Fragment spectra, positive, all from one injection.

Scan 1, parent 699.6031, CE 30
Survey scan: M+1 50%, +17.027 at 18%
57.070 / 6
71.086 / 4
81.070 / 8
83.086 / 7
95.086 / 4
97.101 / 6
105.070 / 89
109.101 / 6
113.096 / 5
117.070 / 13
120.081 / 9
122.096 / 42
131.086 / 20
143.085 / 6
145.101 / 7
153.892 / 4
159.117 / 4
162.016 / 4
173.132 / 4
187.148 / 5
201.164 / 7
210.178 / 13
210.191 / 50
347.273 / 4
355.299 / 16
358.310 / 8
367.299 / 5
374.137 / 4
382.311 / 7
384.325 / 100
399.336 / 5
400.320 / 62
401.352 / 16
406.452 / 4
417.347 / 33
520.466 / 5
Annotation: Best ion formula, uncertain: C44H79N2O4+. (p = 0.64). Retention time: 1432 s.
Fragment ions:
- 417.347 = C26H45N2O2+
- 401.352 = C26H45N2O+
- 382.311 = C26H40NO+
- 367.299 = C26H39O+
- 358.310 = C24H40NO+
- 355.299 = C25H39O+
- 347.273 = C26H35+
- 201.164 = C15H21+
- 187.148 = C14H19+
- 173.132 = C13H17+
- 145.101 = C11H13+
- 143.085 = C11H11+
- 131.086 = C10H11+
- 122.096 = C8H12N+
- 120.081 = C8H10N+
- 117.070 = C9H9+
- 113.096 = C7H13O+
- 109.101 = C8H13+
- 105.070 = C8H9+
- 97.101 = C7H13+
- 95.086 = C7H11+
- 83.086 = C6H11+
- 81.070 = C6H9+
- 71.086 = C5H11+
- 57.070 = C4H9+
Chance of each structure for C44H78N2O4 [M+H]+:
- CCCCCCC(O)CC=CCCCCCCCC(=O)NCc1cccc(CNC(=O)CCCCCCCCCCC(O)CCCCCC)c1 (in silico) (0.15)
- none of these (0.85)

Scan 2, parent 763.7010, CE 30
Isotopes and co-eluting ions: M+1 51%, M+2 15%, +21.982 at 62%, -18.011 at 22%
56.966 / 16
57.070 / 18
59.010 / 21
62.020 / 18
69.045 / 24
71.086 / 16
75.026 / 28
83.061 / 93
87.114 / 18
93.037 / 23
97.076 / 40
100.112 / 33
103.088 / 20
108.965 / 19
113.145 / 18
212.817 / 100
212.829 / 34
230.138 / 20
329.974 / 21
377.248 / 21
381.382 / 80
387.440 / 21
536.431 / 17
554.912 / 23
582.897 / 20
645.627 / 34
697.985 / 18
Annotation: By mass alone: 100.112 C6H14N+, 97.076 C5H9N2+, 83.061 C4H7N2+, 71.086 C5H11+, 69.045 C3H5N2+. Retention time: 1433 s.

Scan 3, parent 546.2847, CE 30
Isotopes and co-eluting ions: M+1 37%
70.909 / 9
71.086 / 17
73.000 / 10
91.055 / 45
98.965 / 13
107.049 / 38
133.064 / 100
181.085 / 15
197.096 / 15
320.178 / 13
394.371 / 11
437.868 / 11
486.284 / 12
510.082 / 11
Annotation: By mass alone: 133.064 C9H9O+, 107.049 C7H7O+, 91.055 C7H7+, 71.086 C5H11+. Retention time: 1433 s.

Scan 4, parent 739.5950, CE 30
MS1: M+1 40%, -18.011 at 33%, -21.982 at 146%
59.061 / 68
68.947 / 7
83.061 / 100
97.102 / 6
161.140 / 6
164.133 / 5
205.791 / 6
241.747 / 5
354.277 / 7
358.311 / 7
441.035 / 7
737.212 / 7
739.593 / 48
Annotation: By mass alone: 161.140 C6H17N4O+, 97.102 C7H13+, 83.061 C4H7N2+, 59.061 C2H7N2+. Retention time: 1434 s.

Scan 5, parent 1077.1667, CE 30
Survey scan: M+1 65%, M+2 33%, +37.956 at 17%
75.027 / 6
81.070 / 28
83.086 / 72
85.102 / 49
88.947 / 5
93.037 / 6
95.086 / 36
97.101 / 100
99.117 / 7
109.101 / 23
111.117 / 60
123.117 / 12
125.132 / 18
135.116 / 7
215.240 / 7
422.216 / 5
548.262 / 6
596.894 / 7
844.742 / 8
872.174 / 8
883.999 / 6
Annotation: By mass alone: 125.132 C9H17+, 123.117 C9H15+, 111.117 C8H15+, 109.101 C8H13+, 99.117 C7H15+, 97.101 C7H13+, 95.086 C7H11+, 85.102 C6H13+, 83.086 C6H11+, 81.070 C6H9+. Retention time: 1435 s.

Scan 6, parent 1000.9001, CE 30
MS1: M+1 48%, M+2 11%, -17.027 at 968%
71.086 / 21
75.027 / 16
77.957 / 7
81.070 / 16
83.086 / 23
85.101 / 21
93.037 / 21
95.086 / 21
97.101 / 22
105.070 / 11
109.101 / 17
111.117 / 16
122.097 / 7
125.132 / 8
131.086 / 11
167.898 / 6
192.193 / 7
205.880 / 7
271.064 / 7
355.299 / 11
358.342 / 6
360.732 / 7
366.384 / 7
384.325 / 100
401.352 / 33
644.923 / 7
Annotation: By mass alone: 131.086 C10H11+, 125.132 C9H17+, 122.097 C8H12N+, 111.117 C8H15+, 109.101 C8H13+, 105.070 C8H9+, 97.101 C7H13+, 95.086 C7H11+, 85.101 C6H13+, 83.086 C6H11+, 81.070 C6H9+, 71.086 C5H11+. Retention time: 1436 s.

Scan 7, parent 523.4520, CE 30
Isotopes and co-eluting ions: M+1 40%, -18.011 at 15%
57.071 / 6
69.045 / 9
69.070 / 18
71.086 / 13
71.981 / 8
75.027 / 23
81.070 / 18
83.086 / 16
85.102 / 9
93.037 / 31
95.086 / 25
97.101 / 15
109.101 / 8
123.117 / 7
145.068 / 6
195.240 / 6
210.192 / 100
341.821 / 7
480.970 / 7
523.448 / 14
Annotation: By mass alone: 123.117 C9H15+, 109.101 C8H13+, 97.101 C7H13+, 95.086 C7H11+, 85.102 C6H13+, 83.086 C6H11+, 81.070 C6H9+, 71.086 C5H11+, 69.045 C3H5N2+. Retention time: 1436 s.

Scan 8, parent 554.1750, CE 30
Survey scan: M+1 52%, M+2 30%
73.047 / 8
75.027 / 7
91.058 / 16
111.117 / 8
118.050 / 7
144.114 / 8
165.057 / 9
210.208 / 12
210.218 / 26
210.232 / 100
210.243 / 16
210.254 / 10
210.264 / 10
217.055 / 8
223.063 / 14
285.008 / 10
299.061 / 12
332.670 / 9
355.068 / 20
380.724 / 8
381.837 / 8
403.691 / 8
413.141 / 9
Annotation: By mass alone: 144.114 C6H14N3O+, 118.050 C4H8NO3+, 111.117 C8H15+. Retention time: 1436 s.

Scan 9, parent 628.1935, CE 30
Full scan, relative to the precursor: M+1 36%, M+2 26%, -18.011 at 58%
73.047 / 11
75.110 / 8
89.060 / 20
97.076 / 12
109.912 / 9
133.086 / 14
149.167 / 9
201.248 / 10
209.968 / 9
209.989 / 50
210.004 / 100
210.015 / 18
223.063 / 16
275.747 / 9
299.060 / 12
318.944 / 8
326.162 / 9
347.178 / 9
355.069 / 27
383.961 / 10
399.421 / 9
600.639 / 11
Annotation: By mass alone: 133.086 C6H13O3+, 97.076 C5H9N2+, 89.060 C4H9O2+. Retention time: 1439 s.

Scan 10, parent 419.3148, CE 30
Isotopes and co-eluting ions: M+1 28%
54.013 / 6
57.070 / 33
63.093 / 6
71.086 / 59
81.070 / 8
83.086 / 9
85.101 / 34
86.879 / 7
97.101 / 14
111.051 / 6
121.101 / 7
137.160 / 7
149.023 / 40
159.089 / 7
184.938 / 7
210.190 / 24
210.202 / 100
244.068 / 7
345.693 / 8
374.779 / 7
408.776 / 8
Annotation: The ion is C26H43O4+. Likely class: Benzene and substituted derivatives. (p = 0.98). Retention time: 1440 s.
Fragment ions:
- 149.023 = C8H5O3+
- 121.101 = C9H13+
- 97.101 = C7H13+
- 85.101 = C6H13+
- 83.086 = C6H11+
- 81.070 = C6H9+
- 71.086 = C5H11+
- 57.070 = C4H9+

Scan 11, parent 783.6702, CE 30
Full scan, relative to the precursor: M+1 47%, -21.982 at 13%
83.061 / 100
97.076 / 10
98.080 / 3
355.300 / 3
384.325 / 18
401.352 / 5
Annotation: By mass alone: 97.076 C5H9N2+, 83.061 C4H7N2+. Retention time: 1440 s.

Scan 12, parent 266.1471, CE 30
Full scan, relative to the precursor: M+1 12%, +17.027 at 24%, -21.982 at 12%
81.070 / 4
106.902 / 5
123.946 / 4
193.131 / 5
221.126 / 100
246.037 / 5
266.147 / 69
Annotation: Best ion formula, uncertain: C11H21N3NaO3+. (p = 0.65). Retention time: 1441 s.
Fragment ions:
- 266.147 = C11H21N3NaO3+ precursor
- 221.126 = C10H18N2NaO2+ loss of CH3NO
- 193.131 = C9H18N2NaO+ loss of C2H3NO2
- 81.070 = C6H9+ loss of C5H12N3NaO3

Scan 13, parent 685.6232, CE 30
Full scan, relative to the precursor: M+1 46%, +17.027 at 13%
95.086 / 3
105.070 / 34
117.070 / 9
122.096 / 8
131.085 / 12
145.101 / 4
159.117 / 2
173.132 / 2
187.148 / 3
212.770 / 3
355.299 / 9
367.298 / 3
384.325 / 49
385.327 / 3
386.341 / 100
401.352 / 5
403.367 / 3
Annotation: Best ion formula, uncertain: C44H81N2O3+. Retention time: 1441 s.

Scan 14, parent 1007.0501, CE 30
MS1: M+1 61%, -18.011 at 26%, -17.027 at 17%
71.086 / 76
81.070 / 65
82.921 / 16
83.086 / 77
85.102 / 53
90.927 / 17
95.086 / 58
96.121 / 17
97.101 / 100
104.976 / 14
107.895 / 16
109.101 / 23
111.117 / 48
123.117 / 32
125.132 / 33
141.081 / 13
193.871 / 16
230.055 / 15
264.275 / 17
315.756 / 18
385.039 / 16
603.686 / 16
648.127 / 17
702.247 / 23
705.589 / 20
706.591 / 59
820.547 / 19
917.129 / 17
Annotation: By mass alone: 123.117 C9H15+, 111.117 C8H15+, 109.101 C8H13+, 97.101 C7H13+, 95.086 C7H11+, 85.102 C6H13+, 83.086 C6H11+, 81.070 C6H9+, 71.086 C5H11+. Retention time: 1441 s.

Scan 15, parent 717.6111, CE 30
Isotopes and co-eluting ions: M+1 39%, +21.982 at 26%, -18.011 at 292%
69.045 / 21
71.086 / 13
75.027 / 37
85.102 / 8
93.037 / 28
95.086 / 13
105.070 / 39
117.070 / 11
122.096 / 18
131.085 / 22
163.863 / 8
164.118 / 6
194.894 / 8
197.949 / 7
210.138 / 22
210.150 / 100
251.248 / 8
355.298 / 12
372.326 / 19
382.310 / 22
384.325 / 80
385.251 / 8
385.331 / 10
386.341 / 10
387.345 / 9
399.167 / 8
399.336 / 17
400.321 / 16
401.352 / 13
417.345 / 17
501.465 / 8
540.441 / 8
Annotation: By mass alone: 164.118 C9H14N3+, 131.085 C10H11+, 122.096 C8H12N+, 117.070 C9H9+, 105.070 C8H9+, 95.086 C7H11+, 85.102 C6H13+, 71.086 C5H11+, 69.045 C3H5N2+. Retention time: 1442 s.

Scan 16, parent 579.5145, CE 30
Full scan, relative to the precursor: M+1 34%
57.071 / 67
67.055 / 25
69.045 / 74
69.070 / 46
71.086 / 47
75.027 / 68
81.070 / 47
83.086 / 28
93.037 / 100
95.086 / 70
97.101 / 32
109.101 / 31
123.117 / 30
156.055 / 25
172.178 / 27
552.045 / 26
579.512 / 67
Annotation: By mass alone: 123.117 C9H15+, 109.101 C8H13+, 97.101 C7H13+, 95.086 C7H11+, 83.086 C6H11+, 81.070 C6H9+, 67.055 C5H7+. Retention time: 1442 s.

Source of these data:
Mass spectrometer: Thermo Q Exactive HF-X Orbitrap
This injection: method: reversed phase C30, polarity switching; run type: pooled QC; chromatography: Reversed phase; Thermo Accucore C30 (150 x 2.1 mm, 2.6 µm); sec fraction: QC Pool; material: Blood (plasma)
Data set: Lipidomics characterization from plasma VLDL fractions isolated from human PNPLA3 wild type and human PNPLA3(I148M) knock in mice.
